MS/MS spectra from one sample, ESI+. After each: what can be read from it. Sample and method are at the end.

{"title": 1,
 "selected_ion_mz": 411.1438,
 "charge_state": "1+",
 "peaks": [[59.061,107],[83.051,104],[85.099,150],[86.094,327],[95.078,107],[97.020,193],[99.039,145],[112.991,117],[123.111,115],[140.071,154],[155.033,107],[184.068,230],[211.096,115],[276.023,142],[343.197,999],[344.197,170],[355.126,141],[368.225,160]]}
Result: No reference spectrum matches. No confident formula. Low-mass fragments fit 140.071 C7H10NO2+, 59.061 C2H7N2+. Eluted at 8.1 min.

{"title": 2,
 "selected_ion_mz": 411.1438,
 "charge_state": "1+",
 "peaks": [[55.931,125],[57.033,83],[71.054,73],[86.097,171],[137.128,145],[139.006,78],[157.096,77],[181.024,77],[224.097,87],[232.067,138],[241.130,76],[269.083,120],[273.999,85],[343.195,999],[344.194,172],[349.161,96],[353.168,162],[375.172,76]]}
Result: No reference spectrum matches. No confident formula. Low-mass fragments fit 57.033 C3H5O+. Eluted at 7.8 min.

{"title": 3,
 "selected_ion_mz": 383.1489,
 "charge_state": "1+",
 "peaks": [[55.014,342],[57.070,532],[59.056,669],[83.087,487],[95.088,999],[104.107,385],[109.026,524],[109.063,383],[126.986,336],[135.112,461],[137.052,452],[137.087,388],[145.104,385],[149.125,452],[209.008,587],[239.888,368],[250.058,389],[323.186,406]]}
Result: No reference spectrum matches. No confident formula. Low-mass fragments fit 135.112 C5H15N2O2+, 104.107 C5H14NO+, 57.070 C4H9+. Possible markers: 104.107 (choline). Eluted at 8.6 min.

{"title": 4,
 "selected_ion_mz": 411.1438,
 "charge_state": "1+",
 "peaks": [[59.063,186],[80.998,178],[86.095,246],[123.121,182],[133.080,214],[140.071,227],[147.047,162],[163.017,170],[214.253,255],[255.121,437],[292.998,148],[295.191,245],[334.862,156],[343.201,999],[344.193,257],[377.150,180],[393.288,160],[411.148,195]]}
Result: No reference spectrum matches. No confident formula. Low-mass fragments fit 140.071 C7H10NO2+, 86.095 C5H12N+. Eluted at 8.7 min.

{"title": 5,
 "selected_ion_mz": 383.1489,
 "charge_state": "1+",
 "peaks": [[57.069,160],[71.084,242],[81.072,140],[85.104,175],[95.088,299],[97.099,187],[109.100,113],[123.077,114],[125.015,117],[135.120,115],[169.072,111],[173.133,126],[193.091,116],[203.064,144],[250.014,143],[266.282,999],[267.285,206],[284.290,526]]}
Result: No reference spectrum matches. No confident formula. Low-mass fragments fit 109.100 C8H13+, 57.069 C4H9+. Eluted at 8.2 min.

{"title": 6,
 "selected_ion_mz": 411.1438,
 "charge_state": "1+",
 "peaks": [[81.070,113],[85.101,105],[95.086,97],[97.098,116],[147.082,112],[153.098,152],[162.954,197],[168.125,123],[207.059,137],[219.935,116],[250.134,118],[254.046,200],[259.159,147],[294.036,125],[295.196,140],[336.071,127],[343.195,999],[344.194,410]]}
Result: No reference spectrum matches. No confident formula. Low-mass fragments fit 95.086 C7H11+, 85.101 C6H13+, 81.070 C6H9+. Eluted at 8.2 min.

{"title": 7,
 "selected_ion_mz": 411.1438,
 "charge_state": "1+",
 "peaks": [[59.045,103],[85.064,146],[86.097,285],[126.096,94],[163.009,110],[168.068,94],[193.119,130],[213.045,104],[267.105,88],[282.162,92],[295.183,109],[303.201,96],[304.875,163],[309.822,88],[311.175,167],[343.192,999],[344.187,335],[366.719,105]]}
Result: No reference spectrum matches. No confident formula. Low-mass fragments fit 86.097 C5H12N+. Eluted at 8.5 min.

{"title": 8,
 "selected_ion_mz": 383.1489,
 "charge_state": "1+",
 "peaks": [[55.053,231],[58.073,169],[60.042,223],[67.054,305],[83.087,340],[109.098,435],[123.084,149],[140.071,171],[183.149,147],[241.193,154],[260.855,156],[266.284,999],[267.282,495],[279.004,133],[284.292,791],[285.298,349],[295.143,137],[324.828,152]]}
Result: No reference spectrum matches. No confident formula. Low-mass fragments fit 140.071 C7H10NO2+, 67.054 C5H7+. Eluted at 8.1 min.

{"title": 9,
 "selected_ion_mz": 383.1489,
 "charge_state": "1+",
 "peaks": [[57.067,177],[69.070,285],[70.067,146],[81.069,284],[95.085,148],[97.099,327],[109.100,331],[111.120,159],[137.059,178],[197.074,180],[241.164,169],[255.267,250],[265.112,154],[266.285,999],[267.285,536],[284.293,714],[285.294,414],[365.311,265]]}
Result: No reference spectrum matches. No confident formula. Low-mass fragments fit 109.100 C8H13+, 81.069 C6H9+, 69.070 C5H9+. Eluted at 8.0 min.

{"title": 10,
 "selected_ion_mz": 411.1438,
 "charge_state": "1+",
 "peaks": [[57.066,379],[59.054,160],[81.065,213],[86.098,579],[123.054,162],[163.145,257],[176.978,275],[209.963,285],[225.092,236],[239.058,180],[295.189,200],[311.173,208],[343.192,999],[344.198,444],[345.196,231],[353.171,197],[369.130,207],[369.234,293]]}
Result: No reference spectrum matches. No confident formula. Eluted at 7.8 min.

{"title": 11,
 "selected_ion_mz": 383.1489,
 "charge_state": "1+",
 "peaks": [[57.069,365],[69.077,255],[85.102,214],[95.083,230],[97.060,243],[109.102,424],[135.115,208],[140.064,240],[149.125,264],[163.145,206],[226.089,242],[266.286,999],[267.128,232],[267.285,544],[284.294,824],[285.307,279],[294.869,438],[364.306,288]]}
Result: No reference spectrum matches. No confident formula. Low-mass fragments fit 85.102 C6H13+, 57.069 C4H9+. Eluted at 7.9 min.

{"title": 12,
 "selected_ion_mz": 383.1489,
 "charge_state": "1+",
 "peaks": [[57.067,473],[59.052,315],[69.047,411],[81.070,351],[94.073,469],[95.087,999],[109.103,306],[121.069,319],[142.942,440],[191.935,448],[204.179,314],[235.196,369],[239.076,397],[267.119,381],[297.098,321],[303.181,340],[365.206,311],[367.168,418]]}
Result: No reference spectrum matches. No confident formula. Precursor loses HPO3 to 303.181. Low-mass fragments fit 81.070 C6H9+. Eluted at 7.5 min.

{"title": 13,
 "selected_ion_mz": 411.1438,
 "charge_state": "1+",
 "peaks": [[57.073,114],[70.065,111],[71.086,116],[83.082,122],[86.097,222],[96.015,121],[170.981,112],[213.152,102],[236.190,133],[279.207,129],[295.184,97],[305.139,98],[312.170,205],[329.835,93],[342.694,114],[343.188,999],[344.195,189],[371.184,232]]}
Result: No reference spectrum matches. No confident formula. Low-mass fragments fit 86.097 C5H12N+, 71.086 C5H11+, 70.065 C4H8N+. Possible markers: 86.097 (leucine or isoleucine immonium). Eluted at 8.0 min.

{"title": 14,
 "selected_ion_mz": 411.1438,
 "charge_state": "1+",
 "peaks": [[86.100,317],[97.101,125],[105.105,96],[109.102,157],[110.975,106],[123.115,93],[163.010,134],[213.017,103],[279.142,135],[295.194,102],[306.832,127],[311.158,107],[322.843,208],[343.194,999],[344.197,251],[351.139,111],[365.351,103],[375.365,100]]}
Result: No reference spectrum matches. No confident formula. Low-mass fragments fit 109.102 C8H13+, 97.101 C7H13+. Eluted at 7.7 min.

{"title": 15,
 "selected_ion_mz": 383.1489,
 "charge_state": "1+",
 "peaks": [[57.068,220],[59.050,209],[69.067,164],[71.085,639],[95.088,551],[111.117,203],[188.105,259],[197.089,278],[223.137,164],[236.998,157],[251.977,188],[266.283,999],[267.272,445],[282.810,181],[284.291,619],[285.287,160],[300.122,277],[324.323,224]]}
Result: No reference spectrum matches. No confident formula. Low-mass fragments fit 111.117 C8H15+, 71.085 C5H11+. Eluted at 8.2 min.

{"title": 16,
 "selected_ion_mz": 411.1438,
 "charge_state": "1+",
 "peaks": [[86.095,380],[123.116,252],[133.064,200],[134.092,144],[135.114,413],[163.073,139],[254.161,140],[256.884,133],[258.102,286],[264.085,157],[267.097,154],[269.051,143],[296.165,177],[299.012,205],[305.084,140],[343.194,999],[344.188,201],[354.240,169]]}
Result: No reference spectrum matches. No confident formula. Low-mass fragments fit 123.116 C9H15+. Eluted at 8.0 min.

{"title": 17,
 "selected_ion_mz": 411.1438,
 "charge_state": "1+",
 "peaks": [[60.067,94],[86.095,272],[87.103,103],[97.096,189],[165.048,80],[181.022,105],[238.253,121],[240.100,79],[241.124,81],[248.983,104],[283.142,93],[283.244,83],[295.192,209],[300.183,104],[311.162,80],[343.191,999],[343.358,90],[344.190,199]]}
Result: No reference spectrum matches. No confident formula. Eluted at 8.4 min.

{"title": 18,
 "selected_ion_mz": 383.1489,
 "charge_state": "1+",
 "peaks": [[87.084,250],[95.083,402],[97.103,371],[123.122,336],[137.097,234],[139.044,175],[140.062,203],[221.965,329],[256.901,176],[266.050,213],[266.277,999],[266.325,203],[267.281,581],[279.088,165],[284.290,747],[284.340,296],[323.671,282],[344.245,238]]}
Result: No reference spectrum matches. No confident formula. Eluted at 8.3 min.

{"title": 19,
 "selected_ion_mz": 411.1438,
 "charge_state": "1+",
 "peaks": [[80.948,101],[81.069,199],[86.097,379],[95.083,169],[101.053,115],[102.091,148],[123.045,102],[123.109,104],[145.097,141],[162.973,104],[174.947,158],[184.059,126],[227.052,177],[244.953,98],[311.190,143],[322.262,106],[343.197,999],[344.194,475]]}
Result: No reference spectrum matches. No confident formula. Low-mass fragments fit 145.097 C6H13N2O2+, 81.069 C6H9+. Eluted at 8.5 min.

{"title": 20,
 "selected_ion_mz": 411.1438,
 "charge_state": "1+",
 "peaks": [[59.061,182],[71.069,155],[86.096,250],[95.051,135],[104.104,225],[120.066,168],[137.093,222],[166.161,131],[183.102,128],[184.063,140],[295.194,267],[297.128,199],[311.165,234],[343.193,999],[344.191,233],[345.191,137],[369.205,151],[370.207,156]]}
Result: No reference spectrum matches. No confident formula. Low-mass fragments fit 120.066 C4H10NO3+, 86.096 C5H12N+, 59.061 C2H7N2+. Possible markers: 86.096 (leucine or isoleucine immonium). Eluted at 8.8 min.

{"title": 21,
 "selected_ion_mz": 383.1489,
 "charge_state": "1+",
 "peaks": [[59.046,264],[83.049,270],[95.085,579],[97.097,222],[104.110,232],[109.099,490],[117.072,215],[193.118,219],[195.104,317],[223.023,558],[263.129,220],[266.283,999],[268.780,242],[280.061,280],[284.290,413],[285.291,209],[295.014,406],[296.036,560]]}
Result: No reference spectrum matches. No confident formula. Low-mass fragments fit 95.085 C7H11+. Eluted at 7.9 min.

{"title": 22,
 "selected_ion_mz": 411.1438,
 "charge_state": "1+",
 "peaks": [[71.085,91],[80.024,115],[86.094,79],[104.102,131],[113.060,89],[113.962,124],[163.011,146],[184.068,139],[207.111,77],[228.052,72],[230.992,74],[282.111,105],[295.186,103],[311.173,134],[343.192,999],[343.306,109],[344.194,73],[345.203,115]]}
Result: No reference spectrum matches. No confident formula. Low-mass fragments fit 71.085 C5H11+. Eluted at 7.9 min.

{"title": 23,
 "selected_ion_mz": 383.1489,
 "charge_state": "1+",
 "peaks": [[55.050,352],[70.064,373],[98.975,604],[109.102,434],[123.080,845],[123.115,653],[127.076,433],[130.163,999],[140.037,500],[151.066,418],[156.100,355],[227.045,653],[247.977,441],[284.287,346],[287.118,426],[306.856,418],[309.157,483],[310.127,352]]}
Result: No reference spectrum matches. No confident formula. Low-mass fragments fit 127.076 C7H11O2+, 70.064 C4H8N+. Possible markers: 70.064 (proline immonium). Eluted at 8.8 min.

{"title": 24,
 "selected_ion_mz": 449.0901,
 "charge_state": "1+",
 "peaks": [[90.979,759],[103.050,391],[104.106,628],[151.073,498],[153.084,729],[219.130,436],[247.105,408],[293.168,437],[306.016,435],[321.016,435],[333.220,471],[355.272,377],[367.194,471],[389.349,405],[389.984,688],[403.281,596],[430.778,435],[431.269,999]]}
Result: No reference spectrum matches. No confident formula. Low-mass fragments fit 104.106 C5H14NO+, 103.050 C3H7N2O2+. Possible markers: 104.106 (choline). Eluted at 7.9 min.

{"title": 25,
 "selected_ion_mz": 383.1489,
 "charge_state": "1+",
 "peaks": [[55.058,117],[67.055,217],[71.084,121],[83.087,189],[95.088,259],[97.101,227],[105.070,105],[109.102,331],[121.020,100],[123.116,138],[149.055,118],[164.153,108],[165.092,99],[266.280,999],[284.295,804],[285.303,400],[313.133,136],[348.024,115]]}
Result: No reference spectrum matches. No confident formula. Low-mass fragments fit 123.116 C9H15+, 97.101 C7H13+, 67.055 C5H7+. Eluted at 8.0 min.

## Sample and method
Sample origin: Homo sapiens
MS platform: 6520 Quadrupole Time-of-Flight LC/MS
Study design: In vitro metabolism of curcumin by human liver microsomes, analysed by LC-MS to detect curcumin metabolites.
Preparation in this study: Curcumin incubated with human liver microsomes in vitro; analysed by LC-QTOF MS on an Agilent 6520.
Run details: material: human liver microsomes; treatment: curcumin; setting: in vitro incubation
Project: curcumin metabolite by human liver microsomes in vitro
